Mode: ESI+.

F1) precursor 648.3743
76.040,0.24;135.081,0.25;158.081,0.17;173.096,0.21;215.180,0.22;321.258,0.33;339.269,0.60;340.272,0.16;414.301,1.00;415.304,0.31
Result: Low-mass fragments fit 135.081 C9H11O+. Elutes at 793 s.

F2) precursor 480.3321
105.071,0.08 <C8H9+>;143.071,0.06;215.180,0.06 <C16H23+>;221.154,0.06 <C14H21O2+>;247.169,0.06 <C16H23O2+>;339.290,0.09 <C21H39O3+ (C6H7NO3 lost)>;355.263,0.12 <C24H35O2+ (C3H11NO4 lost)>;356.266,0.08;357.279,1.00 <C24H37O2+ (C3H9NO4 lost)>;358.282,0.26
Result: Best ion formula, uncertain: C27H46NO6+. Estimated probability 0.88. Elutes at 794 s.

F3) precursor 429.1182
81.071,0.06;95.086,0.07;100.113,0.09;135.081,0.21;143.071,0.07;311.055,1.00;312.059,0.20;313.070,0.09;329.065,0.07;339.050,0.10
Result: Low-mass fragments fit 135.081 C9H11O+, 100.113 C6H14N+, 95.086 C7H11+, 81.071 C6H9+. Elutes at 794 s.

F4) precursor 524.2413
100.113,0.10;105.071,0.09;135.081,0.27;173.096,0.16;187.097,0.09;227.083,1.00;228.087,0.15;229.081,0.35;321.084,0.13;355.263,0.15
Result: Low-mass fragments fit 135.081 C9H11O+, 105.071 C8H9+, 100.113 C6H14N+. Elutes at 794 s.

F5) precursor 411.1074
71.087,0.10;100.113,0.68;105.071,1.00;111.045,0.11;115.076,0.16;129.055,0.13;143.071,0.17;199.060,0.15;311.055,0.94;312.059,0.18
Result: Candidate ion formulas, none certain: C19H19F3N2O3P+ (score 0.22, explains 83%). Low-mass fragments fit 129.055 C6H9O3+, 115.076 C6H11O2+, 111.045 C6H7O2+, 105.071 C8H9+, 100.113 C6H14N+. Elutes at 795 s.

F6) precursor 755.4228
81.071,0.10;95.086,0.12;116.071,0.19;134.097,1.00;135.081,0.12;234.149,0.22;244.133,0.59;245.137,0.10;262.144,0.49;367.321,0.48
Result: Low-mass fragments fit 135.081 C9H11O+, 134.097 C9H12N+, 116.071 C5H10NO2+, 95.086 C7H11+, 81.071 C6H9+. Elutes at 795 s.

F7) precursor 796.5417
57.071,0.41 <C4H9+>;71.087,0.12 <C5H11+>;87.045,0.25 <C4H7O2+>;89.061,1.00 <C4H9O2+>;121.065,0.15 <C8H9O+>;133.087,0.51 <C6H13O3+>;233.190,0.30 <C16H25O+>;277.216,0.26 <C18H29O2+>;655.567,0.18;707.320,0.15
Result: Tentatively CCCCCCCCc1ccc(OCCOCCOCCOCCOCCOCCOCCOCCOCCOCCOCCOCCOCCO)cc1 or a related isomer (C40H74O14, [M+NH4]+). Estimated probability 0.51. Elutes at 795 s.
Candidates for C40H74O14 [M+NH4]+, with the chance of each: CCCCCCCCc1ccc(OCCOCCOCCOCCOCCOCCOCCOCCOCCOCCOCCOCCOCCO)cc1 14%; Triton X-100.13, CC(C)(C)CC(C)(C)c1ccc(OCCOCCOCCOCCOCCOCCOCCOCCOCCOCCOCCOCCOCCO)cc1 9%; not listed 77%

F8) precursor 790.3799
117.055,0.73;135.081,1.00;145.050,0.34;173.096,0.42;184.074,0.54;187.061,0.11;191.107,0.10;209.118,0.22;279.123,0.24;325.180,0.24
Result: Low-mass fragments fit 135.081 C9H11O+, 117.055 C5H9O3+. Elutes at 796 s.

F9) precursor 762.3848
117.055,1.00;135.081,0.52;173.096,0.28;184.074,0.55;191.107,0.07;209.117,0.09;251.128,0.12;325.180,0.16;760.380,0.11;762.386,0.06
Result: Low-mass fragments fit 135.081 C9H11O+, 117.055 C5H9O3+. Elutes at 796 s.

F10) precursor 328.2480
81.071,0.92 <C6H9+>;93.071,0.23 <C7H9+>;95.086,0.73 <C7H11+>;107.086,1.00 <C8H11+>;109.102,0.39 <C8H13+>;121.102,0.47 <C9H13+>;135.117,0.29 <C10H15+ (C8H19NO4 lost)>;149.133,0.25 <C11H17+ (C7H17NO4 lost)>;163.148,0.78 <C12H19+ (C6H15NO4 lost)>;205.195,0.44 <C15H25+ (C3H9NO4 lost)>
Result: Ion C18H34NO4+, likely [M+NH4]+ of C18H30O4; structure open. Estimated probability 0.87. Elutes at 796 s.

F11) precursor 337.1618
95.086,0.13 <C7H11+>;105.071,0.62 <C8H9+>;109.102,0.16 <C8H13+>;119.086,0.54 <C9H11+>;121.102,0.11 <C9H13+>;131.086,0.09 <C10H11+>;149.133,0.09 <C11H17+ (C5H9NaO6 lost)>;209.115,0.09 <C10H18NaO3+ (C6H8O3 lost)>;335.256,0.26;337.163,1.00 <precursor>
Result: Ion C16H26NaO6+, likely [M+Na]+ of C16H26O6; structure open. Estimated probability 0.78. Elutes at 796 s.

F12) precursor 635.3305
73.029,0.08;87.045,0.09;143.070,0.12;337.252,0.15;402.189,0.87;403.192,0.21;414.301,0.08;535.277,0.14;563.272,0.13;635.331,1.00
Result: Low-mass fragments fit 87.045 C4H7O2+. Elutes at 798 s.

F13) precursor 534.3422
76.040,0.25 <C2H6NO2+>;135.081,0.79 <C9H11O+>;145.050,0.26 <C6H9O4+>;209.118,1.00 <C12H17O3+>;215.180,0.20 <C16H23+>;279.123,0.26 <C15H19O5+>;279.196,0.43 <C17H27O3+>;321.258,0.32 <C24H33+>;339.269,0.48 <C24H35O+ (C6H13NO6 lost)>;414.300,0.65 <C26H40NO3+ (C4H8O4 lost)>
Result: Ion C30H48NO7+, likely [M+H]+ of C30H47NO7; structure open. Likely class: Steroids and steroid derivatives. Estimated probability 0.87. Elutes at 799 s.
Candidates for C30H47NO7 [M+H]+, with the chance of each: CC(=O)OC1CCC2(C)C(CCC3C2CC(OC(C)=O)C2(C)C(C(C)CCC(=O)NCC(=O)O)CCC32)C1 (in silico) 7%; CC(CCC(=O)NCC(=O)O)C1CCC2C3CCC4CC(OC(=O)CCC(=O)O)CCC4(C)C3CCC12C 4%; not listed 89%

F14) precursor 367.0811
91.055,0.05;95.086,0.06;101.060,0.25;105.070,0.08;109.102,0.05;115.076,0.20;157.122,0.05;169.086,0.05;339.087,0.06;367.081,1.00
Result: Candidate ion formulas, none certain: C12H19N2O9S+ (score 0.12, explains 83%). Mass differences fit CO to 339.087. Low-mass fragments fit 115.076 C6H11O2+, 109.102 C8H13+, 105.070 C8H9+, 101.060 C5H9O2+, 95.086 C7H11+, 91.055 C7H7+. Often a marker: 91.055 (benzyl or tropylium); isomers are possible. Elutes at 799 s.

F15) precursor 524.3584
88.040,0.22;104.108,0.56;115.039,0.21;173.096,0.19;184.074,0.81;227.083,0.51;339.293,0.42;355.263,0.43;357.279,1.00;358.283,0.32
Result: Low-mass fragments fit 115.039 C5H7O3+, 104.108 C5H14NO+, 88.040 C3H6NO2+. Often a marker: 104.108 (choline); isomers are possible. Elutes at 800 s.

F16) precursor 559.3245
100.113,0.12;101.060,0.05 <C5H9O2+>;185.043,0.19 <C6H10NaO5+>;186.222,0.08;213.128,0.06 <C15H17O+>;397.271,0.07 <C24H38NaO3+ (C6H10O5 lost)>;455.297,0.08;471.308,1.00 <C27H44NaO5+ (C3H4O3 lost)>;472.312,0.31;559.332,0.12 <precursor>
Result: Best ion formula, uncertain: C30H48NaO8+. This ion alone may not settle the call. Estimated probability 0.71. Elutes at 801 s.

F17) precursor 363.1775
73.066,0.31 <C4H9O+>;95.086,0.15 <C7H11+>;97.102,0.16 <C7H13+>;101.060,0.76 <C5H9O2+>;111.006,0.14 <C3H4NaO3+>;115.076,1.00 <C6H11O2+>;143.071,0.58;185.118,0.55 <C10H17O3+ (C8H11NaO3 lost)>;275.162,0.18 <C15H24NaO3+ (C3H4O3 lost)>;363.178,0.90 <precursor>
Result: Ion C18H28NaO6+, likely [M+Na]+ of C18H28O6; structure open. Estimated probability 0.77. Elutes at 801 s.

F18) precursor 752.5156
57.071,0.32 <C4H9+>;87.045,0.26 <C4H7O2+>;89.061,1.00 <C4H9O2+>;95.087,0.12 <C7H11+>;120.967,0.16;121.065,0.13 <C8H9O+>;133.086,0.51 <C6H13O3+>;164.009,0.12;233.190,0.30 <C16H25O+>;277.217,0.32 <C18H29O2+>
Result: Ion C38H74NO13+, likely [M+NH4]+ of C38H70O13; structure open. Estimated probability 0.89. Elutes at 801 s.
Candidates for C38H70O13 [M+NH4]+, with the chance of each: CC(C)(C)CC(C)(C)c1ccc(OCCOCCOCCOCCOCCOCCOCCOCCOCCOCCOCCOCCO)cc1 48%; CCCCCCCCc1ccc(OCCOCCOCCOCCOCCOCCOCCOCCOCCOCCOCCOCCO)cc1 9%; not listed 43%

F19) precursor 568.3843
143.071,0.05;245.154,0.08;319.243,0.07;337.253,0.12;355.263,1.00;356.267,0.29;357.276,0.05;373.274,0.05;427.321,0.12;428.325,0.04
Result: Ion C31H54NO8+, likely [M+NH4]+ of C31H50O8; structure open. Much of the strong signal is not assigned to this ion. Elutes at 801 s.

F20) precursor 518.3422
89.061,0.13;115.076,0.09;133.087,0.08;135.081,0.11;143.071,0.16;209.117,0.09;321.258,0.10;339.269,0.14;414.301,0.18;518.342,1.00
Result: Low-mass fragments fit 135.081 C9H11O+, 133.087 C6H13O3+, 115.076 C6H11O2+, 89.061 C4H9O2+. Often a marker: 133.087 (polyethylene glycol unit), 89.061 (polyethylene glycol unit); isomers are possible. Elutes at 801 s.

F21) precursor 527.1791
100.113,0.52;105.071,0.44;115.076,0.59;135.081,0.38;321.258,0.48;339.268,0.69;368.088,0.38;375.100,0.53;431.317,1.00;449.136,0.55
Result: Low-mass fragments fit 135.081 C9H11O+, 115.076 C6H11O2+, 105.071 C8H9+, 100.113 C6H14N+. Elutes at 801 s.

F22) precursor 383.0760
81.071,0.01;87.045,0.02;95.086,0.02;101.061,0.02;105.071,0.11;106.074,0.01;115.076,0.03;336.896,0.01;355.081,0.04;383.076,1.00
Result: Candidate ion formulas, none certain: C12H19N2O10S+ (score 0.09, explains 79%). Low-mass fragments fit 115.076 C6H11O2+, 105.071 C8H9+, 101.061 C5H9O2+, 95.086 C7H11+, 87.045 C4H7O2+, 81.071 C6H9+. Elutes at 802 s.

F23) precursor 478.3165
105.071,0.09 <C8H9+>;215.180,0.08 <C16H23+>;245.154,0.12 <C16H21O2+>;309.258,0.67 <C23H33+ (C4H11NO6 lost)>;310.261,0.17;337.253,0.34 <C24H33O+ (C3H11NO5 lost)>;338.256,0.09;355.263,1.00 <C24H35O2+ (C3H9NO4 lost)>;356.267,0.28;357.279,0.54 <C24H37O2+ (C3H7NO4 lost)>
Result: Best ion formula, uncertain: C27H44NO6+. Estimated probability 0.70. Elutes at 802 s.

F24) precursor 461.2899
99.045,0.21 <C5H7O2+>;100.113,0.18;115.076,0.17 <C6H11O2+>;143.071,0.68;145.101,0.20 <C11H13+>;245.153,0.22 <C16H21O2+>;309.258,1.00 <C23H33+ (C4H8O6 lost)>;310.261,0.25;337.253,0.43 <C24H33O+ (C3H8O5 lost)>;355.263,0.64 <C24H35O2+ (C3H6O4 lost)>
Result: Ion C27H41O6+, likely [M+H]+ of C27H40O6; structure open. Estimated probability 0.77. Elutes at 802 s.

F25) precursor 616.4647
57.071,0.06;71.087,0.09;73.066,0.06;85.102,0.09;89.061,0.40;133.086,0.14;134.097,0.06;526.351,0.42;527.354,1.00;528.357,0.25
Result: Composition C30H66NO11+; not identified further. This scan alone may not settle the call. Much of the strong signal is not assigned to this ion. Elutes at 803 s.

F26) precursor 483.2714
81.071,0.05 <C6H9+>;100.113,0.07;105.070,0.04 <C8H9+>;107.086,0.04 <C8H11+>;163.148,0.04 <C12H19+>;358.282,0.11;359.284,0.03;395.256,1.00 <C24H36NaO3+ (C3H4O3 lost)>;396.258,0.29;397.270,0.19
Result: Best ion formula, uncertain: C27H40NaO6+. Estimated probability 0.58. Elutes at 803 s.

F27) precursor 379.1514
69.071,0.14 <C5H9+>;71.087,0.64 <C5H11+>;73.066,0.85 <C4H9O+>;105.071,0.38 <C8H9+>;115.076,1.00 <C6H11O2+>;129.055,0.13 <C6H9O3+>;133.086,0.28 <C6H13O3+>;143.071,0.10;281.100,0.09;377.263,0.25
Result: Best ion formula, uncertain: C18H28KO6+. This ion alone may not settle the call. Estimated probability 0.85. Elutes at 803 s.

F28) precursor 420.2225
71.087,0.08 <C5H11+>;73.066,0.13 <C4H9O+>;100.113,0.07;101.061,0.23 <C5H9O2+>;115.076,0.36 <C6H11O2+>;143.071,1.00;144.074,0.08;185.118,0.08 <C10H17O3+>;243.123,0.11 <C12H19O5+ (C7H15NO4 lost)>;376.259,0.17
Result: Ion C19H34NO9+, likely [M+NH4]+ of C19H30O9; structure open. Estimated probability 0.82. Elutes at 804 s.

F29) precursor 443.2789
95.086,0.42 <C7H11+>;100.113,0.61;105.071,0.33 <C8H9+>;107.086,0.27 <C8H11+>;109.102,0.32 <C8H13+>;143.071,0.35;145.101,0.30 <C11H13+>;149.133,0.28 <C11H17+>;355.263,1.00 <C24H35O2+ (C3H4O3 lost)>;417.311,0.28
Result: Best ion formula, uncertain: C27H39O5+. Estimated probability 0.54. Elutes at 804 s.
Candidates for C27H42O7 [M+H-2H2O]+, with the chance of each: CC(=O)C(=O)OC1CCC2(C)C(C1)CC(O)C1C2CC(O)C2(C)C(C(C)CCC(=O)O)CCC12 22%; COC(=O)CCC(C)C1CCC2C3C(OC=O)CC4CC(O)CCC4(C)C3CC(OC=O)C12C 4%; not listed 74%

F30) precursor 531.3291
73.029,0.08 <C3H5O2+>;81.071,0.08 <C6H9+>;95.086,0.10 <C7H11+>;100.113,0.16;109.102,0.09 <C8H13+>;117.055,0.07 <C5H9O3+>;389.305,0.09 <C23H42NaO3+ (C6H6O4 lost)>;471.308,0.68 <C27H44NaO5+ (C2H4O2 lost)>;472.311,0.15;531.329,1.00 <precursor>
Result: Ion C29H48NaO7+, likely [M+Na]+ of C29H48O7; structure open. Estimated probability 0.77. Elutes at 804 s.

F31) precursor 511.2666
89.061,0.12;105.071,0.25 <C8H9+>;115.076,0.11 <C6H11O2+>;135.081,0.13 <C9H11O+>;143.071,0.23;167.026,0.20;227.083,0.31;369.334,0.14;377.321,0.12;511.267,1.00 <precursor>
Result: Ion C28H40NaO7+, likely [M+Na]+ of C28H40O7; structure open. This ion alone may not settle the call. Estimated probability 0.88. Elutes at 805 s.

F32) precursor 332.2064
81.071,0.37 <C6H9+>;95.086,1.00 <C7H11+>;97.102,0.75 <C7H13+>;109.102,0.69 <C8H13+>;115.076,0.36 <C6H11O2+>;121.102,0.48 <C9H13+>;129.055,0.79 <C6H9O3+>;135.117,0.40 <C10H15+ (C6H15NO6 lost)>;149.133,0.38 <C11H17+ (C5H13NO6 lost)>;157.123,0.33 <C9H17O2+ (C7H13NO4 lost)>
Result: Ion C16H30NO6+, likely [M+NH4]+ of C16H26O6; structure open. Estimated probability 0.80. Elutes at 806 s.

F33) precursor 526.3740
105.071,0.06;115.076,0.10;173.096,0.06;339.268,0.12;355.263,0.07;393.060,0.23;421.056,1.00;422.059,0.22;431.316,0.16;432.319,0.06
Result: Best ion formula, uncertain: C29H52NO7+. Much of the strong signal is not assigned to this ion. Elutes at 807 s.

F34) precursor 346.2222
71.087,1.00 <C5H11+>;83.086,0.32 <C6H11+>;89.061,0.39 <C4H9O2+>;95.086,0.45 <C7H11+>;97.102,0.53 <C7H13+>;111.045,0.43 <C6H7O2+>;115.076,0.37 <C6H11O2+>;129.055,0.97 <C6H9O3+>;143.071,0.71;187.061,0.58 <C8H11O5+ (C9H21NO lost)>
Result: Ion C17H32NO6+, likely [M+NH4]+ of C17H28O6; structure open. Estimated probability 0.86. Elutes at 807 s.

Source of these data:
Organism: Fusarium fujikuroi
Instrument: Q Exactive
This injection: treatment: conditioned medium of R. solanacearum GMI1000 (ralsolamycin producer); material: culture extract; medium: high-nitrogen ICI medium (60 mM NH4NO3)
Project: Fusarium
